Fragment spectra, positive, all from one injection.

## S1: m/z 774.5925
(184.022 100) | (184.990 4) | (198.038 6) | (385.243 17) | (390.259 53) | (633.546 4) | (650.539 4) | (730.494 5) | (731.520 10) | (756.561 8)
Ion formula probably C43H85NO8P+. This scan alone may not settle the call. RT 2665 s.
Peak formulas, by exact mass: 633.546 = C40H73O5+ | 198.038 = C8H8NO5+ | 184.022 = C7H6NO5+

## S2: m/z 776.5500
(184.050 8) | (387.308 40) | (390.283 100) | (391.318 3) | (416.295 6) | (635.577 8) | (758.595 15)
Ion formula probably C45H79NO7P+. This scan alone may not settle the call. RT 2665 s.

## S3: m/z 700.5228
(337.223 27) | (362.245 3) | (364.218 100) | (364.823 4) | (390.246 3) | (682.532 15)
A weak lead: PE 34:1, C39H76NO8P, [M+H-H2O]+. This scan alone may not settle the call. RT 2674 s.

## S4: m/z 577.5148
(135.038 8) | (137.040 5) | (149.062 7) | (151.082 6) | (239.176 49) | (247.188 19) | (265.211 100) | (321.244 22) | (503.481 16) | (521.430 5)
The ion is C37H69O4+. This scan alone may not settle the call. RT 2679 s.

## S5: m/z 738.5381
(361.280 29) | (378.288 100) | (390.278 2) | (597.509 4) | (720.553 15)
Ion formula probably C42H77NO7P+. RT 2681 s.

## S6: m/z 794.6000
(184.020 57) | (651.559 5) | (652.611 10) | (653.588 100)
Ion formula probably C46H85NO7P+. This scan alone may not settle the call. RT 2685 s.
Peak formulas, by exact mass: 653.588 = C44H77O3+

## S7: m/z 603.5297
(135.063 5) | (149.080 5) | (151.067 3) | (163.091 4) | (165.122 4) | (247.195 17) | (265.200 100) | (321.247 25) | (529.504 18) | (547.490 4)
Ion formula probably C39H71O4+. This scan alone may not settle the call. Some main peaks are unassigned, so the spectrum may be mixed. RT 2699 s.

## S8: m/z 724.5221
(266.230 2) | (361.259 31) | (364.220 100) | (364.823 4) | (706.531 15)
The ion is C41H75NO7P+. Likely class: Glycerophospholipids. This scan alone may not settle the call. RT 2709 s.

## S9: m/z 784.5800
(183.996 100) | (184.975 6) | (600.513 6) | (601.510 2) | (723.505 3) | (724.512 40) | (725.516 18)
Ion formula probably C44H83NO8P+. This scan alone may not settle the call. RT 2714 s.

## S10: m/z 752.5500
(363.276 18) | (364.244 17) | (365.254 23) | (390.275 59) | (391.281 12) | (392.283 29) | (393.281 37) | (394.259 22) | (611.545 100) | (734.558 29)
Tentative formulas, best first: C43H79NO7P+, score 0.09. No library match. RT 2715 s.

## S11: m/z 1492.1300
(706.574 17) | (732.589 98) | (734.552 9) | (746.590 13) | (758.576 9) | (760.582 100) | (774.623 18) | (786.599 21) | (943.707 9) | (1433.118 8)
Ion formula probably C82H161N2O16P2+. This ion alone may not settle the call. Some main peaks are unassigned, so the spectrum may be mixed. RT 2720 s.

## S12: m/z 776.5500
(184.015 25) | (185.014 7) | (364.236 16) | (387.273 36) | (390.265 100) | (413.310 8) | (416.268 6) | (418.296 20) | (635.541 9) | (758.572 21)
Ion formula probably C45H79NO7P+. This scan alone may not settle the call. RT 2729 s.
Peak formulas, by exact mass: 635.541 = C43H71O3+ | 418.296 = C25H40NO4+ | 390.265 = C23H36NO4+ | 184.015 = C7H7NO3P+

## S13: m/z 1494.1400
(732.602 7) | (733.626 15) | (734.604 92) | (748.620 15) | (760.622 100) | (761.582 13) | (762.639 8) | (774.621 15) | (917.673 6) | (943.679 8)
Ion formula probably C80H164N2NaO16P2+. This ion alone may not settle the call. Some main peaks are unassigned, so the spectrum may be mixed. RT 2734 s.

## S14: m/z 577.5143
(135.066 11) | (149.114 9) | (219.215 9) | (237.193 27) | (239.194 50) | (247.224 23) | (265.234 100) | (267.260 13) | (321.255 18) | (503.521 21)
Ion formula probably C37H69O4+. This scan alone may not settle the call. RT 2740 s.

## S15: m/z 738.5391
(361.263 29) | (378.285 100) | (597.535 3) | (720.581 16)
Ion formula probably C42H77NO7P+. This scan alone may not settle the call. RT 2747 s.

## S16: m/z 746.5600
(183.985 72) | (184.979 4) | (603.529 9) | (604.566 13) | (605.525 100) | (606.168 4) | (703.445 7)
Ion formula probably C41H81NO8P+. This scan alone may not settle the call. RT 2757 s.
Peak formulas, by exact mass: 604.566 = C39H74NO3+

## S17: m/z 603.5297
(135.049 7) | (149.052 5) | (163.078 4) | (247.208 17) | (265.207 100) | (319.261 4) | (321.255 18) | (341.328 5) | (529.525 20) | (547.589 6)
Ion formula probably C39H71O4+. This scan alone may not settle the call. RT 2763 s.

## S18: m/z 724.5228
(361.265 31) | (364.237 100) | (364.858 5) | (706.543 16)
The ion is C41H75NO7P+. This scan alone may not settle the call. RT 2775 s.

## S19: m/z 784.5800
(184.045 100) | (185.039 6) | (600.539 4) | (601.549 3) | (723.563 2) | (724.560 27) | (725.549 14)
Ion formula probably C44H83NO8P+. This scan alone may not settle the call. RT 2777 s.

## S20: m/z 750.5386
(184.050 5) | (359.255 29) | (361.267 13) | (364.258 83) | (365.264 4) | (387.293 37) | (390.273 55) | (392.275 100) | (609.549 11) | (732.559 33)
Ion formula probably C43H77NO7P+. Likely class: Glycerophospholipids. RT 2784 s.
Peak formulas, by exact mass: 390.273 = C20H41NO4P+ | 359.255 = C23H35O3+

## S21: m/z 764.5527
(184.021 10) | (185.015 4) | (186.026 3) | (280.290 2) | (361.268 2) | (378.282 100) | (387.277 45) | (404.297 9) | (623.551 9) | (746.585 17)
Ion formula probably C44H79NO7P+. This scan alone may not settle the call. RT 2796 s.

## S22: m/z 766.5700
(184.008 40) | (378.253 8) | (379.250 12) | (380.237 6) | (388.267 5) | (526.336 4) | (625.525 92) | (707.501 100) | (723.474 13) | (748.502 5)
Ion formula probably C44H81NO7P+. This scan alone may not settle the call. RT 2807 s.
Peak formulas, by exact mass: 707.501 = C41H72O7P+

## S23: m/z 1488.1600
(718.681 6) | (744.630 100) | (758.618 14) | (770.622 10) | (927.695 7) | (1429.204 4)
Ion formula probably C84H165N2O14P2+. This ion alone may not settle the call. Some main peaks are unassigned, so the spectrum may be mixed. RT 2810 s.

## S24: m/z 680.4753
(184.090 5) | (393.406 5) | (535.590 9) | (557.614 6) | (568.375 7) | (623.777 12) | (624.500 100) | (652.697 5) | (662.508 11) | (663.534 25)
Tentative formulas, best first: C42H67NO4P+, score 0.09. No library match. RT 2824 s.

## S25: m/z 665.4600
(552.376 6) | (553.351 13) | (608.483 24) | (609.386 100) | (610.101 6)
Ion formula probably C42H64O4P+. The selected precursor is its M+2 isotope peak. RT 2825 s.

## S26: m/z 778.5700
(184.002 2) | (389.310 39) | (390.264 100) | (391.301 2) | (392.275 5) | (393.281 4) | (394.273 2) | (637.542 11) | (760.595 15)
Likely the lipid PE O-40:6 (C45H80NO7P, [M+H]+). RT 2831 s.
Peak formulas, by exact mass: 392.275 = C23H38NO4+ | 390.264 = C23H36NO4+

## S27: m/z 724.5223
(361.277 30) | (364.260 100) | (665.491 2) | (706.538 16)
Ion formula probably C41H75NO7P+. Likely class: Glycerophospholipids. This scan alone may not settle the call. RT 2837 s.

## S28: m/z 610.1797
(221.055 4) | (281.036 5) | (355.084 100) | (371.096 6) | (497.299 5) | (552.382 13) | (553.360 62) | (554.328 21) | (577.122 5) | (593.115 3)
Reads as siloxane background ion. This scan alone may not settle the call. RT 2840 s.

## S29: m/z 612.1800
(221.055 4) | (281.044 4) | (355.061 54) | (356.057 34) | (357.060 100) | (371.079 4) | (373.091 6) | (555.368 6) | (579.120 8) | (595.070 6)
Reads as siloxane background ion. This scan alone may not settle the call. RT 2849 s.

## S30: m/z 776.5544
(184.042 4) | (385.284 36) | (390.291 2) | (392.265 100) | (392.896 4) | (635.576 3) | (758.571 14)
Ion formula probably C45H79NO7P+. This scan alone may not settle the call. RT 2852 s.

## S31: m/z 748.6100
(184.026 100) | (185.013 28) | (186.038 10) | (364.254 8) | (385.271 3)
Tentative formulas, best first: C42H87NO7P+, score 0.13. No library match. RT 2856 s.

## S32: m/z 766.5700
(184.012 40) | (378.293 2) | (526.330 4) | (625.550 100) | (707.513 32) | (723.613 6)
Ion formula probably C44H81NO7P+. This scan alone may not settle the call. RT 2866 s.
Peak formulas, by exact mass: 625.550 = C42H73O3+

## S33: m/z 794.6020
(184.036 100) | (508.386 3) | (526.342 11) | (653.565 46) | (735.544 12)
Ion formula probably C46H85NO7P+. This scan alone may not settle the call. RT 2876 s.
Peak formulas, by exact mass: 184.036 = C4H11NO5P+

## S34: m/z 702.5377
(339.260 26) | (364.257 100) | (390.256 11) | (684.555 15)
The ion is C39H77NO7P+. Likely class: Glycerophospholipids. This scan alone may not settle the call. RT 2877 s.
Peak formulas, by exact mass: 364.257 = C18H39NO4P+

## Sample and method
Organism or sample type: Homo sapiens
MS platform: LTQ Orbitrap Velos
Preparation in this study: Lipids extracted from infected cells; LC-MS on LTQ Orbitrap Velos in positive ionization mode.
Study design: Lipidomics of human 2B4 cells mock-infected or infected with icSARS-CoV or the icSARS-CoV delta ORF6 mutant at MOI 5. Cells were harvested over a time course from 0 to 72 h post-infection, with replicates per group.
Run details: dose: MOI 5; material: cells; strain: 2B4; method: lipidomics, positive ionization, LTQ Orbitrap Velos; treatment: mock infection; time: 12 h post-infection
Dataset: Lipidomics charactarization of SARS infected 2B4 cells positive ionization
